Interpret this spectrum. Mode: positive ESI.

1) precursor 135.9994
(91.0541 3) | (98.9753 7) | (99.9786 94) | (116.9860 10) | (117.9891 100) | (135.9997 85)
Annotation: Losses from the precursor: H2O to 117.9891, 2 H2O to 99.9786.
